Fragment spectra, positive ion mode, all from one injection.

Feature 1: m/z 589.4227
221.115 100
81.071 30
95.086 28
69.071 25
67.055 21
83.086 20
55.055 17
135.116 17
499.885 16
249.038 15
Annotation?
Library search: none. No formula scored well. By mass alone: 95.086 C7H11+, 83.086 C6H11+, 81.071 C6H9+. Elutes at 21.5 min.

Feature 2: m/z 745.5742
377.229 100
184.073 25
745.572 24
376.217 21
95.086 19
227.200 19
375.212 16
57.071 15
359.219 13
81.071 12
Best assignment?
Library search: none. No formula scored well. By mass alone: 95.086 C7H11+, 81.071 C6H9+. Elutes at 21.4 min.

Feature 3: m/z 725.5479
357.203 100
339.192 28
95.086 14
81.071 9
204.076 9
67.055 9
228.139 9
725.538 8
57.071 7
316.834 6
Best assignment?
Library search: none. No formula scored well. By mass alone: 95.086 C7H11+, 57.071 C4H9+. Elutes at 21.9 min.

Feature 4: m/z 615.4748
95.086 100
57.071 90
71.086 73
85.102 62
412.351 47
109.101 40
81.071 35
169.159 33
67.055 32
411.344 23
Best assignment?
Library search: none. No formula scored well. By mass alone: 169.159 C11H21O+, 109.101 C8H13+, 95.086 C7H11+, 85.102 C6H13+, 81.071 C6H9+, 71.086 C5H11+. Elutes at 21.3 min.

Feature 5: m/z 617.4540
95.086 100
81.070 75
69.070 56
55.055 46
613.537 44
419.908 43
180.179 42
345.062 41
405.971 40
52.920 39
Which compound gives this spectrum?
Tentatively the lipid PA 31:0 (C34H67O8P, [M+H-H2O]+). This scan alone may not settle the call. Elutes at 21.4 min.
Assigned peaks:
55.055 C4H7+
69.070 C5H9+
81.070 C6H9+
95.086 C7H11+

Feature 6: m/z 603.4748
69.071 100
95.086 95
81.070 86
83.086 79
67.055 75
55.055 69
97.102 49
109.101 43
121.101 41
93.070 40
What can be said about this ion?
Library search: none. Candidate ion formulas, none certain: C34H68O6P+ (74% of fragment height). By mass alone: 121.101 C9H13+, 109.101 C8H13+, 97.102 C7H13+, 95.086 C7H11+, 93.070 C7H9+, 83.086 C6H11+, 81.070 C6H9+, 69.071 C5H9+. Elutes at 22.0 min.

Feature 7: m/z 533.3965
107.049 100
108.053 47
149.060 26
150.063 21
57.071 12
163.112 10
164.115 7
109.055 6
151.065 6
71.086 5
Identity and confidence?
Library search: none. No formula scored well. By mass alone: 107.049 C7H7O+, 71.086 C5H11+. Elutes at 21.7 min.

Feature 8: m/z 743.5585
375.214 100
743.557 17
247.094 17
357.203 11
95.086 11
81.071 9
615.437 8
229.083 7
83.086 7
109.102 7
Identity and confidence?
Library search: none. No formula scored well. By mass alone: 109.102 C8H13+, 95.086 C7H11+, 83.086 C6H11+, 81.071 C6H9+. Elutes at 21.9 min.

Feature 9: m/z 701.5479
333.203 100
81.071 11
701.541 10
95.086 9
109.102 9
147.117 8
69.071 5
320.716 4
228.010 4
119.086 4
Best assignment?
Tentative composition C45H74NaO4+. Elutes at 21.6 min.

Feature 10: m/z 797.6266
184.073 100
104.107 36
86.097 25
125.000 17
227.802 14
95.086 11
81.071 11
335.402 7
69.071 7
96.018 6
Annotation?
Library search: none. No formula scored well. By mass alone: 104.107 C5H14NO+, 95.086 C7H11+, 86.097 C5H12N+, 81.071 C6H9+, 69.071 C5H9+. Elutes at 21.7 min.

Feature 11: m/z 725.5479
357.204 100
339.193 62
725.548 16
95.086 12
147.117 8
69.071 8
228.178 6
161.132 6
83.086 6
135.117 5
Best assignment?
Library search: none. No formula scored well. By mass alone: 95.086 C7H11+, 83.086 C6H11+. Elutes at 21.5 min.

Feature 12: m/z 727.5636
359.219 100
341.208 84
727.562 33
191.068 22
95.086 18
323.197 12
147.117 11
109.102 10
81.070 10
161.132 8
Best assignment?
Tentative composition C47H76NaO4+. Elutes at 21.5 min.

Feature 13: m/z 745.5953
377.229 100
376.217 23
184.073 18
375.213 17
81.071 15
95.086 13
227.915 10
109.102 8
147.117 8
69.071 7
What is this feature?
Tentative composition C44H82NaO7+. The call may need more than this one scan. Elutes at 21.4 min.

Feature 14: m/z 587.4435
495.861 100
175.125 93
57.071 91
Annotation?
Tentative composition C33H64O6P+. This scan alone may not settle the call. Elutes at 21.6 min.
Assigned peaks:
57.071 C4H9+

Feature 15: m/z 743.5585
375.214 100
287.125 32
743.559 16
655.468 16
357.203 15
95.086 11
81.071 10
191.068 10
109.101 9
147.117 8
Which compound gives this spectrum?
Tentative composition C47H76NaO5+. Elutes at 21.5 min.

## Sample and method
Organism or sample type: Homo sapiens
MS platform: Q Exactive Plus
Clinical group: lean, no diabetes
Material: blood plasma
Extract: MTBE/methanol
Title: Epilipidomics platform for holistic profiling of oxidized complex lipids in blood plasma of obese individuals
